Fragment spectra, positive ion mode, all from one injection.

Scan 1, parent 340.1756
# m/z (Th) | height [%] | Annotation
322.2018 | 100 | 
305.1389 | 59 | C17H21O5+ (H2O + NH3 lost)
323.1495 | 55 | C17H23O6+ (NH3 lost)
304.1911 | 47 | 
131.0857 | 31 | C10H11+
91.0548 | 29 | C7H7+
129.0912 | 28 | C7H13O2+
277.1442 | 27 | C16H21O4+ (CH5NO2 lost)
305.1753 | 24 | 
93.0704 | 22 | C7H9+
286.1801 | 22 | 
105.0703 | 22 | C8H9+
119.0858 | 22 | C9H11+
145.1012 | 20 | C11H13+
245.1174 | 19 | C15H17O3+ (C2H9NO3 lost)
117.0703 | 19 | C9H9+
133.1013 | 18 | 
157.1012 | 18 | C12H13+
Call: C17H26NO6+; most likely C17H22O6 as [M+NH4]+. No structure assigned. RT 6.3 min.

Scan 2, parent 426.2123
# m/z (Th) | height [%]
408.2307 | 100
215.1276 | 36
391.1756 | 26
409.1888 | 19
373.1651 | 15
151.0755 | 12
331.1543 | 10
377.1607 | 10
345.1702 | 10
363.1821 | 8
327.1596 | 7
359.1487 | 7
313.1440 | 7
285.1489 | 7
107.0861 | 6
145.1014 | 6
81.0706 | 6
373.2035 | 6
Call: C21H32NO8+; most likely C21H28O8 as [M+NH4]+. No structure assigned. RT 6.3 min.

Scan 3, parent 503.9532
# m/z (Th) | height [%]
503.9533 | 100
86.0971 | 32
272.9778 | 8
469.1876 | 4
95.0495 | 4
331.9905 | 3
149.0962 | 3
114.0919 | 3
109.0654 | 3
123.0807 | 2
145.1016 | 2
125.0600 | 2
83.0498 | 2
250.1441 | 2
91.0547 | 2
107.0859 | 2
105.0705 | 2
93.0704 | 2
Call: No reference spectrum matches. Formula: undetermined. By mass alone: 149.0962 C10H13O+, 145.1016 C11H13+, 125.0600 C7H9O2+, 123.0807 C8H11O+, 114.0919 C6H12NO+, 109.0654 C7H9O+, 107.0859 C8H11+, 105.0705 C8H9+, 95.0495 C6H7O+, 93.0704 C7H9+, 91.0547 C7H7+, 86.0971 C5H12N+, 83.0498 C5H7O+. RT 6.4 min.

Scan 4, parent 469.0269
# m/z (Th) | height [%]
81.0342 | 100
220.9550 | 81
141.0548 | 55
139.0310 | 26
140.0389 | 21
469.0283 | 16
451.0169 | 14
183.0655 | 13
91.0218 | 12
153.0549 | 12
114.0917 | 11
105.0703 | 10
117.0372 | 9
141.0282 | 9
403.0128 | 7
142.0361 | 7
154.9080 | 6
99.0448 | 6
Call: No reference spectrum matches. Formula: undetermined. Precursor loses H2O to 451.0169. By mass alone: 153.0549 C8H9O3+, 141.0548 C7H9O3+, 114.0917 C6H12NO+, 105.0703 C8H9+, 99.0448 C5H7O2+, 81.0342 C5H5O+. RT 6.4 min.

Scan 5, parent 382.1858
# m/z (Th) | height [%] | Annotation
365.1591 | 100 | 
347.1487 | 78 | 
347.1859 | 56 | 
319.1539 | 46 | C18H23O5+ (CH5NO2 lost)
329.1750 | 38 | 
365.1973 | 32 | 
301.1435 | 32 | C18H21O4+ (CH7NO3 lost)
333.1336 | 29 | C18H21O6+ (CH7NO lost)
287.1279 | 28 | C17H19O4+ (C2H9NO3 lost)
329.1377 | 27 | 
301.1800 | 24 | 
259.1330 | 23 | C16H19O3+
305.1382 | 22 | C17H21O5+ (C2H7NO2 lost)
229.1227 | 21 | C15H17O2+
315.1230 | 21 | C18H19O5+ (CH9NO2 lost)
241.1225 | 20 | C16H17O2+
115.0757 | 18 | C6H11O2+
287.1640 | 17 | C18H23O3+ (CH5NO4 lost)
Call: C19H28NO7+; most likely C19H24O7 as [M+NH4]+. No structure assigned. RT 6.5 min.

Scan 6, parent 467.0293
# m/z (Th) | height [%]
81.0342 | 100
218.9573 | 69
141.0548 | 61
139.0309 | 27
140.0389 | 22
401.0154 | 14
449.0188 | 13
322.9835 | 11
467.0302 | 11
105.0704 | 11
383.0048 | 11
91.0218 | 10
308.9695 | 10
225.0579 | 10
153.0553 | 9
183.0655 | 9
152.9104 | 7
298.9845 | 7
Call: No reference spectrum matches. Formula: undetermined. By mass alone: 153.0553 C8H9O3+, 141.0548 C7H9O3+, 105.0704 C8H9+, 81.0342 C5H5O+. RT 6.6 min.

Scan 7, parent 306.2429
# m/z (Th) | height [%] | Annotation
306.2430 | 100 | C19H32NO2+ precursor
289.1186 | 20 | 
121.0651 | 13 | C8H9O+
163.1480 | 11 | C12H19+
95.0861 | 10 | C7H11+
109.1016 | 9 | C8H13+
135.0807 | 9 | C9H11O+
191.1432 | 8 | C13H19O+
107.0859 | 8 | C8H11+
173.1327 | 8 | C13H17+
81.0706 | 7 | C6H9+
102.0555 | 6 | C4H8NO2+
274.1067 | 6 | 
288.1637 | 6 | 
123.1167 | 6 | C9H15+
93.0704 | 5 | C7H9+
121.1016 | 5 | C9H13+
274.1453 | 5 | 
Call: Tentative composition C19H32NO2+. A better scan would help confirm this. RT 6.6 min.

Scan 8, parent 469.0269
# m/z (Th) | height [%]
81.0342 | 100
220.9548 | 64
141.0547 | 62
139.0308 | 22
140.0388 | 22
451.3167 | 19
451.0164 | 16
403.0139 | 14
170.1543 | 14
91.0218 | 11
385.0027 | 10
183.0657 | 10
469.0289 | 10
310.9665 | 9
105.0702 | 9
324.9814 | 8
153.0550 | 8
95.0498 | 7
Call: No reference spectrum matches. Formula: undetermined. By mass alone: 170.1543 C10H20NO+, 153.0550 C8H9O3+, 141.0547 C7H9O3+, 105.0702 C8H9+, 95.0498 C6H7O+, 81.0342 C5H5O+. RT 6.6 min.

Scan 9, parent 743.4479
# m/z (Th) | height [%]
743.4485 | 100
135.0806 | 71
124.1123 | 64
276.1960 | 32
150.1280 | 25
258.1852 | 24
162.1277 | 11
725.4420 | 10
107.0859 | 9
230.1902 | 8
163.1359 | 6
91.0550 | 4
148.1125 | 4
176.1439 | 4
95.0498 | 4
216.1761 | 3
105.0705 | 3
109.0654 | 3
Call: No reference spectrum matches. Formula: undetermined. By mass alone: 150.1280 C10H16N+, 148.1125 C10H14N+, 135.0806 C9H11O+, 124.1123 C8H14N+, 107.0859 C8H11+, 95.0498 C6H7O+. RT 6.7 min.

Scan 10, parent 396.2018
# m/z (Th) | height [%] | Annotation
361.1644 | 100 | 
379.1756 | 85 | C20H27O7+ (NH3 lost)
333.1700 | 45 | C19H25O5+ (CH5NO2 lost)
315.1590 | 44 | C19H23O4+ (CH7NO3 lost)
301.1435 | 43 | C18H21O4+ (C2H9NO3 lost)
343.1539 | 36 | C20H23O5+ (2 H2O + NH3 lost)
347.1493 | 35 | C19H23O6+ (CH7NO lost)
319.1536 | 32 | 
396.2027 | 32 | C20H30NO7+ precursor
329.1385 | 30 | C19H21O5+ (CH9NO2 lost)
269.1540 | 25 | C18H21O2+
255.1380 | 23 | C17H19O2+
283.1331 | 22 | C18H19O3+
297.1488 | 21 | C19H21O3+ (CH9NO4 lost)
361.2021 | 20 | 
107.0860 | 18 | C8H11+
379.1365 | 18 | 
259.1333 | 18 | C16H19O3+
Call: C20H30NO7+; most likely C20H26O7 as [M+NH4]+. No structure assigned. RT 6.8 min.

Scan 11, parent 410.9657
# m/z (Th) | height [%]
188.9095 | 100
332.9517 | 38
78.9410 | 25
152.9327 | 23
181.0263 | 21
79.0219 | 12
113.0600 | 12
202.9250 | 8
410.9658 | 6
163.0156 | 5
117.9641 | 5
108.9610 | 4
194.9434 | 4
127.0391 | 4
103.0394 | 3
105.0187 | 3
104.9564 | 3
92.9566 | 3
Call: Likely inorganic or metal-containing ion. RT 6.8 min.

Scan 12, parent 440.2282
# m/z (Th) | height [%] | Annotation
408.2309 | 100 | 
422.1459 | 94 | 
405.1921 | 41 | C22H29O7+ (H2O + NH3 lost)
345.1704 | 22 | C20H25O5+ (C2H9NO3 lost)
405.1522 | 21 | 
373.1660 | 20 | C21H25O6+ (CH9NO2 lost)
387.1801 | 20 | 
423.1634 | 20 | 
359.1868 | 19 | C21H27O5+ (CH7NO3 lost)
391.1821 | 18 | 
387.0164 | 18 | 
423.2046 | 16 | 
105.0703 | 15 | C8H9+
119.0859 | 15 | C9H11+
157.1013 | 15 | C12H13+
391.1295 | 15 | 
93.0705 | 14 | C7H9+
107.0861 | 14 | C8H11+
Call: C22H34NO8+; most likely C22H30O8 as [M+NH4]+. No structure assigned. RT 6.8 min.
Structure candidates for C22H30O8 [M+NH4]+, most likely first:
Picrasin F, COC1=CC(C)C2CC3OC(=O)CC4(O)C(C)(O)C5OCOC5C(C2(C)C1=O)C34C (0.13)
COC(=O)C12CCCC3(C(OC)OC1O)C1CC4(O)OC(=O)C=C4C(C)C1CCC23 (0.03)
other (0.84)

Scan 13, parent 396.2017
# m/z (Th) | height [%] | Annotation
361.1643 | 100 | 
379.1752 | 86 | C20H27O7+ (NH3 lost)
315.1591 | 43 | C19H23O4+ (CH7NO3 lost)
343.1536 | 40 | 
333.1697 | 39 | C19H25O5+ (CH5NO2 lost)
347.1490 | 38 | C19H23O6+ (CH7NO lost)
319.1544 | 33 | C18H23O5+ (C2H7NO2 lost)
301.1435 | 31 | C18H21O4+ (C2H9NO3 lost)
95.0860 | 30 | C7H11+
283.1329 | 29 | C18H19O3+
329.1386 | 29 | C19H21O5+ (CH9NO2 lost)
255.1384 | 23 | C17H19O2+
361.2023 | 23 | 
396.2022 | 23 | C20H30NO7+ precursor
297.1483 | 19 | 
273.1487 | 19 | C17H21O3+
343.1914 | 18 | 
241.1226 | 17 | 
Call: C20H30NO7+; most likely C20H26O7 as [M+NH4]+. No structure assigned. RT 6.9 min.

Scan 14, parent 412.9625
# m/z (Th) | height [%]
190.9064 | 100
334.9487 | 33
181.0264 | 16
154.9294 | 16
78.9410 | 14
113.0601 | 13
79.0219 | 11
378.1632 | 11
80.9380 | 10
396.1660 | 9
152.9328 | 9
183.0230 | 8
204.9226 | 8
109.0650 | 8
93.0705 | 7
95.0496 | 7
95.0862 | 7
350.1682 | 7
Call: Likely inorganic or metal-containing ion. A better scan would help confirm this. RT 6.9 min.

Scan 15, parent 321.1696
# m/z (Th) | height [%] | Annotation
321.1705 | 100 | C18H25O5+ precursor
303.1601 | 57 | C18H23O4+ (H2O lost)
243.1376 | 34 | 
257.1534 | 32 | C17H21O2+ (CH2O2 + H2O lost)
303.2004 | 30 | 
285.1488 | 30 | C18H21O3+ (2 H2O lost)
261.1489 | 29 | C16H21O3+ (C2H4O2 lost)
275.1649 | 26 | C17H23O3+ (CH2O2 lost)
159.1168 | 26 | C12H15+
187.1117 | 25 | C13H15O+
133.1014 | 23 | 
215.1429 | 23 | C15H19O+
157.1015 | 22 | C12H13+
161.0960 | 22 | C11H13O+
119.0857 | 21 | C9H11+
201.1276 | 21 | C14H17O+
107.0860 | 21 | C8H11+
145.1014 | 21 | C11H13+
Call: C18H25O5+; most likely C18H24O5 as [M+H]+. No structure assigned. RT 6.9 min.

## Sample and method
Source given for the study: environmental samples
Acquired on: Q Exactive
This injection: extract: solid-phase extraction, PPL cartridge; material: seawater dissolved organic matter; setting: California Current Ecosystem, open ocean
Data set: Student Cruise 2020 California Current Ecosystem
